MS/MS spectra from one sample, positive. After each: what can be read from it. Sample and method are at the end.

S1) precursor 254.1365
intense [50-100%]: 89.0599 [C4H9O2+], 103.0393 [C4H7O3+], 133.0853, 207.1244, 239.1490
moderate [10-50%]: 87.0456, 119.0721 [C8H9N+•], 121.0873 [C8H11N+•], 131.0697 [C6H11O3+], 147.0660, 151.0975, 177.1120, 235.1154
faint [0-10%]: 104.0430, 121.0485 [C4H9O4+], 163.0971 [C7H15O4+ loss of C4H6NNa], 191.0867, 236.1235
-> Tentative composition C11H21NNaO4+. Another ion of the same compound would help confirm this. Elutes at 1.8 min.

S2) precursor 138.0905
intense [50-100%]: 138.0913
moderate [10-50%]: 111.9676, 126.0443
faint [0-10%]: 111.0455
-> Tentative composition C8H12NO+. A better scan would help confirm this. Elutes at 0.8 min.

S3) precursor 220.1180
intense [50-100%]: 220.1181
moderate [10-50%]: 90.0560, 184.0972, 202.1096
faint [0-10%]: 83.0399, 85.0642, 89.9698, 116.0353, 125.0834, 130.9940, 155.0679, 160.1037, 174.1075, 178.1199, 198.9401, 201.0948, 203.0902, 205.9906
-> Composition C9H18NO5+; not identified further. A better scan would help confirm this. Elutes at 0.9 min.

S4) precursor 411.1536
intense [50-100%]: 365.1479 [C21H21N2O4+ loss of CH2O2]
moderate [10-50%]: 145.0189, 163.0269 [C8H5NO3+•], 207.0529 [C10H9NO4+•], 251.0640, 321.1114 [C20H17O4+ loss of C2H6N2O2], 366.1589 [C21H22N2O4+•], 409.2098
faint [0-10%]: 105.0749, 140.9189, 150.0542 [C8H8NO2+], 170.0733, 182.9202, 233.0754 [C8H13N2O6+], 292.0158, 303.1117 [C19H15N2O2+], 322.1211, 355.0358
-> Likely formula C22H22N2O6 ([M+H]+, ion C22H23N2O6+). A better scan would help confirm this. Elutes at 2.3 min.
Ranked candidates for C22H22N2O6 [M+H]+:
COc1cccc(C2NC(Cc3ccccc3)(C(=O)O)C3C(=O)N(C)C(=O)C23)c1O 0.14
CCC1(C(=O)O)NC(c2cccc(OC)c2O)C2C(=O)N(c3ccccc3)C(=O)C21 0.13
COc1cccc(C2NC(C)(C(=O)O)C3C(=O)N(Cc4ccccc4)C(=O)C23)c1O 0.03
COc1ccc(C2NC(C)(C(=O)O)C3C(=O)N(Cc4ccccc4)C(=O)C23)c(O)c1 0.03
not listed 0.67

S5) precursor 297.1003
intense [50-100%]: 122.0709 [C6H8N3+], 297.1000 [precursor]
moderate [10-50%]: 150.0667 [C7H8N3O+], 152.0574 [C7H8N2O2+•], 205.1537, 210.0805 [C10H14N2OS+•], 212.0128 [C7H6N3O3S+ loss of C5H11N], 233.1430, 260.9022, 295.0694
faint [0-10%]: 95.0861 [C7H11+], 150.0859, 172.1358, 184.9517, 216.9641, 238.0592, 270.0430, 295.1603
-> Composition C12H17N4O3S+; not identified further. A better scan would help confirm this. Elutes at 0.6 min.

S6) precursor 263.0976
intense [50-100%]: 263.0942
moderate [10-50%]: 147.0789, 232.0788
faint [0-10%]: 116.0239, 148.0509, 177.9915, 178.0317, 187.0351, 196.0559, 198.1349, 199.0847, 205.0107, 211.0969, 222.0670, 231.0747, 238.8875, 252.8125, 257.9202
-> Tentative composition C12H15N4OS+. A better scan would help confirm this. Elutes at 1.0 min.

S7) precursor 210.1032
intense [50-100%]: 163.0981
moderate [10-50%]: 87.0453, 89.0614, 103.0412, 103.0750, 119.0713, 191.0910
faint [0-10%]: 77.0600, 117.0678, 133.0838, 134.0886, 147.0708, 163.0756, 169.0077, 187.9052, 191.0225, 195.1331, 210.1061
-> Unknown. Elutes at 0.9 min.

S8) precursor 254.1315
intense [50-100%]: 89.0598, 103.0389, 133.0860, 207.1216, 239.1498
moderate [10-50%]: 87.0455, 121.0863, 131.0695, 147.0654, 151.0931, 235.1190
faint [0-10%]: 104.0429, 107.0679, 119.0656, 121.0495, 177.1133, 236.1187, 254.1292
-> No annotation. Elutes at 1.8 min.

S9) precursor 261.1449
intense [50-100%]: 132.1026 [C6H14NO2+]
moderate [10-50%]: 84.0444 [C4H6NO+], 86.0970 [C5H12N+], 130.0518 [C8H6N2+•], 197.1319, 244.1154
faint [0-10%]: 87.1032, 102.0550 [C4H8NO2+], 132.0818, 138.0589, 142.0464, 170.0452, 199.1105, 218.9834, 219.0984 [C8H15N2O5+ loss of C3H6], 243.1297, 255.0103, 256.0516
-> Tentatively gamma-Glutamylleucine, CC(C)CC(NC(=O)CCC(N)C(=O)O)C(=O)O or a related isomer (C11H20N2O5, [M+H]+). Likely class: Carboxylic acids and derivatives. A better scan would help confirm this. Elutes at 1.7 min.
Ranked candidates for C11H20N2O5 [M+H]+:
gamma-Glutamylleucine, CC(C)CC(NC(=O)CCC(N)C(=O)O)C(=O)O 0.57
gamma-Glu-Ile, CCC(C)C(NC(=O)CCC(N)C(=O)O)C(=O)O 0.22
2-[[(4S)-4-amino-4-carboxybutanoyl]amino]hexanoic acid, CCCCC(NC(=O)CCC(N)C(=O)O)C(=O)O 0.04
not listed 0.17

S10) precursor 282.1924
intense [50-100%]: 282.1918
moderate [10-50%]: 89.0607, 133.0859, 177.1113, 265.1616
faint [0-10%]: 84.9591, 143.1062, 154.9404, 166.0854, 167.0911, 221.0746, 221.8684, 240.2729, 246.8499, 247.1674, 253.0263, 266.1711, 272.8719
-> Tentative composition C12H28NO6+. A better scan would help confirm this. Elutes at 2.4 min.

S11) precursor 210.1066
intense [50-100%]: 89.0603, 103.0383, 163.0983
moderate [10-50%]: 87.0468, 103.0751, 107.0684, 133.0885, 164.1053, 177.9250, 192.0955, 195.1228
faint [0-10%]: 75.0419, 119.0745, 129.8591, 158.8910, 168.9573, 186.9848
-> Losses from the precursor: H2O to 192.0955. Small ions: 103.0383 C4H7O3+. Elutes at 0.9 min.

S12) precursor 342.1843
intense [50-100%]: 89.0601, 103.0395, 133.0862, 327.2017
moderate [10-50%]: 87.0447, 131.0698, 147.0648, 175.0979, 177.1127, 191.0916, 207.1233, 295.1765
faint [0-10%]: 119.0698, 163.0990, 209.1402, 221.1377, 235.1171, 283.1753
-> Likely magnesium adduct ion: MgC18H28N3S+. Elutes at 2.4 min.

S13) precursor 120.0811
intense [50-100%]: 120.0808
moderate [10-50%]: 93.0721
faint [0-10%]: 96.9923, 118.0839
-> Tentative composition C8H10N+. A better scan would help confirm this. Elutes at 0.7 min.

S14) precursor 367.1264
intense [50-100%]: 321.1209 [C17H16F3N2O+ loss of CH2O2]
moderate [10-50%]: 145.0198, 207.0473 [C11H7F2NO+•], 233.0705, 251.0871, 277.0934 [C15H12F3N2+ loss of C3H6O3], 322.1282 [C17H17F3N2O+•], 365.1715
faint [0-10%]: 118.0019, 140.0171, 140.0635, 146.0581, 147.0189, 189.0352, 209.0810, 225.0659, 318.0310, 365.1359
-> Tentative composition C18H18F3N2O3+. Elutes at 2.1 min.

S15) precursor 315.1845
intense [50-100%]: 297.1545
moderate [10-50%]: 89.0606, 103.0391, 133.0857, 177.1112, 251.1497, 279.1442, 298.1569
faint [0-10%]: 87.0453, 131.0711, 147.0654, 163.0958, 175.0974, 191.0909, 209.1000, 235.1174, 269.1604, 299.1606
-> Likely magnesium adduct ion: MgC15H31O3S+. Elutes at 2.2 min.

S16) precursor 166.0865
intense [50-100%]: 120.0811 [C8H10N+ phenylalanine immonium], 166.0855 [precursor]
moderate [10-50%]: 149.0598 [C9H9O2+ loss of NH3]
faint [0-10%]: 107.0490 [C7H7O+ loss of C2H5NO], 111.0222, 121.0835, 124.0781, 125.0907, 131.0513, 142.9683, 143.9965
-> [M+H]+ of C9H11NO2, probably Phenylalanine, NC(Cc1ccccc1)C(=O)O. Likely class: Carboxylic acids and derivatives. A better scan would help confirm this. Elutes at 0.7 min.
Ranked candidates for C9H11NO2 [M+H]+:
Phenylalanine, NC(Cc1ccccc1)C(=O)O 0.84
not listed 0.16

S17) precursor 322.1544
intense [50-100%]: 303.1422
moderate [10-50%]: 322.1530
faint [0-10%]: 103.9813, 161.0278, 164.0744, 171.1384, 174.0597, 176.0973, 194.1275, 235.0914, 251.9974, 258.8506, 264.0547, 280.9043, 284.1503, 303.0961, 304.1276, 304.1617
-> Tentative composition C19H20N3O2+. A better scan would help confirm this. Elutes at 2.0 min.

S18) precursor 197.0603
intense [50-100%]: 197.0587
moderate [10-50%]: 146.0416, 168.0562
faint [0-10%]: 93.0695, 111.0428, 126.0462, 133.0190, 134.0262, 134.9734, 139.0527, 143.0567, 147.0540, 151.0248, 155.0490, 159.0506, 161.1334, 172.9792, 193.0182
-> Losses from the precursor: C2H2O to 155.0490. Elutes at 2.4 min.

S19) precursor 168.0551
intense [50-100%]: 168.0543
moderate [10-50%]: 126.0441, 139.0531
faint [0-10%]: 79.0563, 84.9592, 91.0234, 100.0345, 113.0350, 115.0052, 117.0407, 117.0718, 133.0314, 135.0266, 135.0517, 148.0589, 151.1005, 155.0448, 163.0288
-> Losses from the precursor: C2H2O to 126.0441. Elutes at 2.2 min.

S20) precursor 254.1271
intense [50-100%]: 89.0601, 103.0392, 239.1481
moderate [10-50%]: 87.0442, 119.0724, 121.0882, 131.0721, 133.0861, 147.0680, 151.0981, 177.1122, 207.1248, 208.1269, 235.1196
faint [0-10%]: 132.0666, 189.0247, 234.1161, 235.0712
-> Small ions: 103.0392 C4H7O3+, 89.0601 C4H9O2+, 87.0442 C4H7O2+. Elutes at 1.9 min.

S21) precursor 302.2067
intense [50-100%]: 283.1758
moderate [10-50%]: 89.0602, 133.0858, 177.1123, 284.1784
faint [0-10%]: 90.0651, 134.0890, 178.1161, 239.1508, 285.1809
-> Likely magnesium adduct ion: MgC16H31O2Na+. Elutes at 2.1 min.

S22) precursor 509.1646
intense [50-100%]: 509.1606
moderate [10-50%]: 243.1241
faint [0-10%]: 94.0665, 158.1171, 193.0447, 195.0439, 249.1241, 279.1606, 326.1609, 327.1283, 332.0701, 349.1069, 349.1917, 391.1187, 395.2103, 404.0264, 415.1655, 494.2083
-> Tentative composition C22H30NaO12+. A better scan would help confirm this. Elutes at 2.3 min.

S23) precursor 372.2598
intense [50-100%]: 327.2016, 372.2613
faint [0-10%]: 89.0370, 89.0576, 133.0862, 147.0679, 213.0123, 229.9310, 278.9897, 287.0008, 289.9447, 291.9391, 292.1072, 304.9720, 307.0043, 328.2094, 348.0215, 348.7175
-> Losses from the precursor: C2H7N to 327.2016. Elutes at 2.3 min.

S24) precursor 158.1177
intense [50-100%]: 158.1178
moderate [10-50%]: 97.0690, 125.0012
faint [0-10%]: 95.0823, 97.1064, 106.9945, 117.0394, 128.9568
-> Tentative composition C8H16NO2+. A better scan would help confirm this. Elutes at 2.2 min.

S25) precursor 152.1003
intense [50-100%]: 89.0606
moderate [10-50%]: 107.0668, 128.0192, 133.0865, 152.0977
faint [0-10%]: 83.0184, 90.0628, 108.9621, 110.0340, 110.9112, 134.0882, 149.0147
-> Unknown. Elutes at 0.5 min.

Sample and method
Species: Homo sapiens
Acquired on: maXis
Study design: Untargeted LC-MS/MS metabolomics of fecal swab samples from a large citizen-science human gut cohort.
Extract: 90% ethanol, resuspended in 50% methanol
Material: feces
Clinical group: healthy
Title: AmericanGut3K dataset
Repository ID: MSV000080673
